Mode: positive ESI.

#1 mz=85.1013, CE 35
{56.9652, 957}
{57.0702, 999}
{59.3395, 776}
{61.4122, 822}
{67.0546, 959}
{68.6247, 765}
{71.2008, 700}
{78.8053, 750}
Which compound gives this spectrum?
Precursor loses C2H4 to 57.0702. Tentative composition C6H13+. Some main peaks are unassigned, so the spectrum may be mixed. The spectrum may be mixed. Observed at 1.3 min.

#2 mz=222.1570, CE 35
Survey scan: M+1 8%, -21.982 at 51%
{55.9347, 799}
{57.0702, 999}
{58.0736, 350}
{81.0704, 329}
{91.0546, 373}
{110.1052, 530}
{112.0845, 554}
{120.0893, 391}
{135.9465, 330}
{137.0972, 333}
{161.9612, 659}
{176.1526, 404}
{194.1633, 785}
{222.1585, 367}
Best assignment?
Precursor loses CO to 194.1633, CH2O2 to 176.1526. Composition C14H21O2+; not identified further. The selected precursor is its M+1 isotope peak. Observed at 1.3 min.

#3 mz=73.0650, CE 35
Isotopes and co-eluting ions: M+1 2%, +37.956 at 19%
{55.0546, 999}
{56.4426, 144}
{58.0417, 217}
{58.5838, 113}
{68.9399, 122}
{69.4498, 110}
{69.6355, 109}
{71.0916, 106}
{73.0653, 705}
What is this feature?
Precursor loses H2O to 55.0546. Composition C4H9O+; not identified further. Observed at 1.4 min.
Candidates for C4H8O [M+H]+, with the chance of each: 2-methylpropanal, CC(C)C=O (0.14); Butanone, CCC(C)=O (0.09); something else (0.77)

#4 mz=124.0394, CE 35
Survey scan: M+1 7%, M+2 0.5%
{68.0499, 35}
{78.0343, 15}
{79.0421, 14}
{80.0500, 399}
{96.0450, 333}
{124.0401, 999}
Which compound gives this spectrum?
Precursor loses CO to 96.0450, CO2 to 80.0500. [M+H]+ of C6H5NO2, probably nicotinic acid, O=C(O)c1cccnc1. Likely class: Pyridines and derivatives. Observed at 1.4 min.
Candidates for C6H5NO2 [M+H]+, with the chance of each: nicotinic acid, O=C(O)c1cccnc1 (0.75); Isonicotinic acid, O=C(O)c1ccncc1 (0.07); 1,4-dihydrofuro[3,4-b]pyrrol-6-one, O=C1OCc2cc[nH]c21 (0.03); something else (0.15)

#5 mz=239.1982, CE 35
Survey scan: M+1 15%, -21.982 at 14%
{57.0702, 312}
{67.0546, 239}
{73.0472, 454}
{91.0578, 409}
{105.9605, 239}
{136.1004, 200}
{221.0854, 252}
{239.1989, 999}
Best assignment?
Reads as siloxane background ion. Observed at 1.4 min.

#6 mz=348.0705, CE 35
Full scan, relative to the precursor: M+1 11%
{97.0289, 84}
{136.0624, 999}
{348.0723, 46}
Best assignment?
Assigned ions: 136.0624 C5H6N5+, 97.0289 C5H5O2+. [M+H]+ of C10H14N5O7P, probably adenosine 5'-monophosphate, Nc1ncnc2c1ncn2C1OC(COP(=O)(O)O)C(O)C1O. Likely class: Purine nucleotides. Observed at 1.4 min.
Candidates for C10H14N5O7P [M+H]+, with the chance of each: adenosine 5'-monophosphate, Nc1ncnc2c1ncn2C1OC(COP(=O)(O)O)C(O)C1O (0.81); 3'-AMP, Nc1ncnc2c1ncn2C1OC(CO)C(OP(=O)(O)O)C1O (0.03); something else (0.16)

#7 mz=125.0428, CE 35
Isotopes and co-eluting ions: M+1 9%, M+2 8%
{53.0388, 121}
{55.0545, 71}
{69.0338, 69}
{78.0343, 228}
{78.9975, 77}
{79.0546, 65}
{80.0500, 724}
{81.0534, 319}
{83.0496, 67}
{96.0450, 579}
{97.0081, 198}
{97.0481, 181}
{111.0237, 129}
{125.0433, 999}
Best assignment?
[M+H]+ of C6H5NO2, probably nicotinic acid, O=C(O)c1cccnc1. Likely class: Pyridines and derivatives. The selected precursor is its M+1 isotope peak. Observed at 1.4 min.

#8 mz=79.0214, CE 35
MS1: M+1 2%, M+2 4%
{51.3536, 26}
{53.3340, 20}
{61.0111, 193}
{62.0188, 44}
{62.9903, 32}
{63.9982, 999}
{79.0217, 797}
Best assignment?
Precursor loses H2O to 61.0111. [M+H]+ of C2H6OS: Dimethyl sulfoxide, C[S+](C)[O-]. Observed at 1.4 min.
Candidates for C2H6OS [M+H]+, with the chance of each: Dimethyl sulfoxide, C[S+](C)[O-] (0.90); something else (0.10)

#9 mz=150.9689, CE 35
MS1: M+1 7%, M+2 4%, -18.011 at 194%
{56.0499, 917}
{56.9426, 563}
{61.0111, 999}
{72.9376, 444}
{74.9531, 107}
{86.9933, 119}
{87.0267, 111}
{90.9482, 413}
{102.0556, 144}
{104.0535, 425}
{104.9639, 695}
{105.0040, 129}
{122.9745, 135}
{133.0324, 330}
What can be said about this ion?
Likely iron adduct ion: FeC2H7O4+. Observed at 1.4 min.

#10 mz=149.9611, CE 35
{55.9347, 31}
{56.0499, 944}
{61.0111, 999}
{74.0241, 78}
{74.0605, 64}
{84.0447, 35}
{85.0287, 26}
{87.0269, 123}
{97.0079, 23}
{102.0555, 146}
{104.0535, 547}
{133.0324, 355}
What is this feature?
No annotation. The spectrum may be mixed. Observed at 1.4 min.

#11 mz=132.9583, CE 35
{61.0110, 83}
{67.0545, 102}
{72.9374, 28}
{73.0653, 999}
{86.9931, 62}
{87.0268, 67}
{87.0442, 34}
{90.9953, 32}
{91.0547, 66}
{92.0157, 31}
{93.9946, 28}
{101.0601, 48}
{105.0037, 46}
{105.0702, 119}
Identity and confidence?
No annotation. The spectrum may be mixed. Observed at 1.4 min.

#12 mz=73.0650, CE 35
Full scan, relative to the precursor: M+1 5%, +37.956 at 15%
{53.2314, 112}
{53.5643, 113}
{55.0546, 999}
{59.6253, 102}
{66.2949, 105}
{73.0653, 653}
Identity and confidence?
Precursor loses H2O to 55.0546. Composition C4H9O+; not identified further. This scan alone may not settle the call. Observed at 1.5 min.
Candidates for C4H8O [M+H]+, with the chance of each: 2-methylpropanal, CC(C)C=O (0.13); Butanone, CCC(C)=O (0.05); something else (0.82)

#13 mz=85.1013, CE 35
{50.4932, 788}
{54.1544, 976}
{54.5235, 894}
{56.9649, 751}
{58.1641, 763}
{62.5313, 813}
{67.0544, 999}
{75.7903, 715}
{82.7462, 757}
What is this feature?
Tentative composition C6H13+. Some main peaks are unassigned, so the spectrum may be mixed. The spectrum may be mixed. Observed at 1.5 min.

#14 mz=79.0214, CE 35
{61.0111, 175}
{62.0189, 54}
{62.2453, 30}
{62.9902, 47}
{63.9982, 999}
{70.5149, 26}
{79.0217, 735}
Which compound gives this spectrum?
Precursor loses H2O to 61.0111. Main product ions: 62.9902 CH3OS+, 61.0111 C2H5S+. [M+H]+ of C2H6OS: Dimethyl sulfoxide, C[S+](C)[O-]. Observed at 1.5 min.
Candidates for C2H6OS [M+H]+, with the chance of each: Dimethyl sulfoxide, C[S+](C)[O-] (0.90); something else (0.10)

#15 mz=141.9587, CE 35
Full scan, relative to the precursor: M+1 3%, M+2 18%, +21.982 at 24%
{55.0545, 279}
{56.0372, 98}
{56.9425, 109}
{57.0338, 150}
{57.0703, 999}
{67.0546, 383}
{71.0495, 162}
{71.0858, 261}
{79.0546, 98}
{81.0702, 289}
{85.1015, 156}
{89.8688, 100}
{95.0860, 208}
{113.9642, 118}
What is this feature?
Precursor loses CO to 113.9642. Observed at 1.5 min.

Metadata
Organism or sample type: Vibrio cholerae
MS platform: Thermo Fusion Orbitrap
Genotype: wild type
Method: rp pos
Strain: N16961 background
Material: bacterial cells
This injection: sample source: Bacterial origin
Title: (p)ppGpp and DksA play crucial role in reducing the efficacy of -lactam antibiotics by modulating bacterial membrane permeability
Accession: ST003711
